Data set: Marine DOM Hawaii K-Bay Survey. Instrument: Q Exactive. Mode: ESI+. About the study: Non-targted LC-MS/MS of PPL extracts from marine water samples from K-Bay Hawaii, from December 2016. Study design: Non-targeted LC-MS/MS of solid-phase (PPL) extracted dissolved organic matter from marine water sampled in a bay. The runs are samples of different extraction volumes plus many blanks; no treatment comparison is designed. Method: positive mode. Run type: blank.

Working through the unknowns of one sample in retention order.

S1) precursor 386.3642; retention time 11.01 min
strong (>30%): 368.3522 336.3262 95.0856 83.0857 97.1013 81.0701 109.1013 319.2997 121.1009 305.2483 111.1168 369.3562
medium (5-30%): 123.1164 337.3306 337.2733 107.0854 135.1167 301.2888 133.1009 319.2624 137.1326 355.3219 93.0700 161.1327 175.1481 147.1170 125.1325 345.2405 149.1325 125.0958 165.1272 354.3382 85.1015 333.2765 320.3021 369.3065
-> Likely formula C23H47NO3 ([M+H]+, ion C23H48NO3+). Class: Fatty Acyls. Estimated probability 0.85.
Fragment ions: 368.3522 C23H46NO2+; 355.3219 C22H43O3+; 354.3382 C22H44NO2+; 336.3262 C22H42NO+; 319.2997 C22H39O+; 301.2888 C22H37+; 175.1481 C13H19+; 165.1272 C11H17O+; 161.1327 C12H17+; 149.1325 C11H17+; 147.1170 C11H15+; 137.1326 C10H17+; 135.1167 C10H15+; 133.1009 C10H13+; 125.1325 C9H17+; 125.0958 C8H13O+; 123.1164 C9H15+; 121.1009 C9H13+; 111.1168 C8H15+; 109.1013 C8H13+; 107.0854 C8H11+; 97.1013 C7H13+; 95.0856 C7H11+; 93.0700 C7H9+; 85.1015 C6H13+; 83.0857 C6H11+; 81.0701 C6H9+

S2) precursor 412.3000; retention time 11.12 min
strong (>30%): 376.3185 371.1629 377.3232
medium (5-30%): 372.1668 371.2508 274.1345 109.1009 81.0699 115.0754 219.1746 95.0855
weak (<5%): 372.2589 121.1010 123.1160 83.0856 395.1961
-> By mass alone: 115.0754 C6H11O2+, 109.1009 C8H13+, 95.0855 C7H11+, 81.0699 C6H9+. Formula: undetermined. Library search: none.

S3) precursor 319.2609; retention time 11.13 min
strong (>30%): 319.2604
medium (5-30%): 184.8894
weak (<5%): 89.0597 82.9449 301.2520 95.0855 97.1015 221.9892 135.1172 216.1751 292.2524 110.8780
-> By mass alone: 97.1015 C7H13+, 95.0855 C7H11+, 89.0597 C4H9O2+. Often a marker: 89.0597 (polyethylene glycol unit); isomers are possible. Formula: undetermined. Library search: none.

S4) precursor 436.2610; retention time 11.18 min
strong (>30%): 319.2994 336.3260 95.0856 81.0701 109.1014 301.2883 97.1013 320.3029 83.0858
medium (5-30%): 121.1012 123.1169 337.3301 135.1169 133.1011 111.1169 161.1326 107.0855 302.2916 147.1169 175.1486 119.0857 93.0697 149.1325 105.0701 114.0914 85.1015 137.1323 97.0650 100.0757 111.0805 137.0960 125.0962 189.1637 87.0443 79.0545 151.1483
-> By mass alone: 161.1326 C12H17+, 151.1483 C11H19+, 149.1325 C11H17+, 147.1169 C11H15+, 137.1323 C10H17+, 137.0960 C9H13O+, 135.1169 C10H15+, 133.1011 C10H13+, 125.0962 C8H13O+, 123.1169 C9H15+, 121.1012 C9H13+, 119.0857 C9H11+, 114.0914 C6H12NO+, 111.1169 C8H15+, 111.0805 C7H11O+, 109.1014 C8H13+, 107.0855 C8H11+, 105.0701 C8H9+, 100.0757 C5H10NO+, 97.1013 C7H13+, 97.0650 C6H9O+, 95.0856 C7H11+, 93.0697 C7H9+, 87.0443 C4H7O2+, 85.1015 C6H13+, 83.0858 C6H11+, 81.0701 C6H9+, 79.0545 C6H7+. Formula: undetermined. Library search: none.

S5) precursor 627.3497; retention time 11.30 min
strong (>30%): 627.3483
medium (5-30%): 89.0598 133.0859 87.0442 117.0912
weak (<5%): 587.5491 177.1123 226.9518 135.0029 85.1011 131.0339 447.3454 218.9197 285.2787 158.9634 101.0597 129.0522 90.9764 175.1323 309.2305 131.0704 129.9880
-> By mass alone: 133.0859 C6H13O3+, 117.0912 C6H13O2+, 101.0597 C5H9O2+, 89.0598 C4H9O2+, 87.0442 C4H7O2+, 85.1011 C6H13+. Often a marker: 133.0859 (polyethylene glycol unit), 89.0598 (polyethylene glycol unit); isomers are possible. Formula: undetermined. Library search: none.

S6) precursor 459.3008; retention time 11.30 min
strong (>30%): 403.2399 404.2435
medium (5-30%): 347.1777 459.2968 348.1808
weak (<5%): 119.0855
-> [M+H]+ of C28H43O3P; best candidate, uncertain: bis(2,4-ditert-butylphenyl) hydrogen phosphite, CC(C)(C)c1ccc(OP(O)Oc2ccc(C(C)(C)C)cc2C(C)(C)C)c(C(C)(C)C)c1. Class: Benzene and substituted derivatives. Estimated probability 0.51.
Fragment ions: 403.2399 C24H36O3P+; 347.1777 C20H28O3P+; 119.0855 C9H11+
Chance of each structure for C28H43O3P [M+H]+: bis(2,4-ditert-butylphenyl) hydrogen phosphite, CC(C)(C)c1ccc(OP(O)Oc2ccc(C(C)(C)C)cc2C(C)(C)C)c(C(C)(C)C)c1 (51%); bis(2,6-ditert-butylphenyl) hydrogen phosphite, CC(C)(C)c1cccc(C(C)(C)C)c1OP(O)Oc1c(C(C)(C)C)cccc1C(C)(C)C (3%); something else (46%)

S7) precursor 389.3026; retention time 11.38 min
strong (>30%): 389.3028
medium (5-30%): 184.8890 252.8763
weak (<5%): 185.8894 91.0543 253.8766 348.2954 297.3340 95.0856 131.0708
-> Tentative composition C23H42NaO3+. This ion alone may not settle the call.

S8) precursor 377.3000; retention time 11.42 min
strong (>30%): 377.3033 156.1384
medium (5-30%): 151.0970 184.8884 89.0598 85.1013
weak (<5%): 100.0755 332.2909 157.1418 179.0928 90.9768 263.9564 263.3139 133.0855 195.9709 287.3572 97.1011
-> By mass alone: 156.1384 C9H18NO+, 89.0598 C4H9O2+, 85.1013 C6H13+. Often a marker: 89.0598 (polyethylene glycol unit); isomers are possible. Ranked ion formulas (unconfirmed): C19H41N2O5+, score 0.48. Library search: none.

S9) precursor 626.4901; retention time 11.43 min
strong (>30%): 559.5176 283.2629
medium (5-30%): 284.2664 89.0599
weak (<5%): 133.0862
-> By mass alone: 89.0599 C4H9O2+. Ranked ion formulas (unconfirmed): C36H69NO5P+, score 0.24. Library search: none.

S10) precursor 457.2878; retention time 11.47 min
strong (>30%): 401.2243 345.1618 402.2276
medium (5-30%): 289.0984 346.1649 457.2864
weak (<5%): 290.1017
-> Tentative composition C28H42O3P+. Estimated probability 0.71.
Fragment ions: 457.2864 C28H42O3P+ precursor; 401.2243 C24H34O3P+; 345.1618 C20H26O3P+; 289.0984 C16H18O3P+
Chance of each structure for C28H41O3P [M+H]+: CC(C)(C)c1cc(C(C)(C)C)c2op(O)oc3c(C(C)(C)C)cc(C(C)(C)C)cc3c2c1 (27%); something else (73%)

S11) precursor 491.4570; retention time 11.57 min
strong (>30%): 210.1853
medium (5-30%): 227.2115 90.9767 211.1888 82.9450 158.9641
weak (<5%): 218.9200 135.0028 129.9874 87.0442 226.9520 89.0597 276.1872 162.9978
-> Ranked ion formulas (unconfirmed): C31H59N2O2+, score 0.59. If right, neutral C31H58N2O2, [M+H]+. Assuming C31H59N2O2+: fragment formulas: 227.2115 C13H27N2O+, 210.1853 C13H24NO+. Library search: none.

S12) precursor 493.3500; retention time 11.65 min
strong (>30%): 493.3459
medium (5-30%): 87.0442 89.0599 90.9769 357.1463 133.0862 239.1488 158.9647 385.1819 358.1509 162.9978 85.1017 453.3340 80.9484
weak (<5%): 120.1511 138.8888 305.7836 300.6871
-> By mass alone: 133.0862 C6H13O3+, 89.0599 C4H9O2+, 87.0442 C4H7O2+, 85.1017 C6H13+. Often a marker: 133.0862 (polyethylene glycol unit), 89.0599 (polyethylene glycol unit); isomers are possible. Formula: undetermined. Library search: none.

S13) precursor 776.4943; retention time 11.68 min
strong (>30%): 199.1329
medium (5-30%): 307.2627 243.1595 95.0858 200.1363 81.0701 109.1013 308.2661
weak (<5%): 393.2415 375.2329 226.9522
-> By mass alone: 109.1013 C8H13+, 95.0858 C7H11+, 81.0701 C6H9+. Formula: undetermined. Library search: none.

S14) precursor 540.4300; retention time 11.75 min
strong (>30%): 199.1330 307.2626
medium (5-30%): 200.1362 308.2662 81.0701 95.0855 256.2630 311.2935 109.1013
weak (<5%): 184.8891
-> By mass alone: 109.1013 C8H13+, 95.0855 C7H11+, 81.0701 C6H9+. Formula: undetermined. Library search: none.

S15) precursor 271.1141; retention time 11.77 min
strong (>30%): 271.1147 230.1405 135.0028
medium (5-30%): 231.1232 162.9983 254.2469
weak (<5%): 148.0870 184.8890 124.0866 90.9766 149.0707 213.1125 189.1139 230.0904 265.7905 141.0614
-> Formula: undetermined. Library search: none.
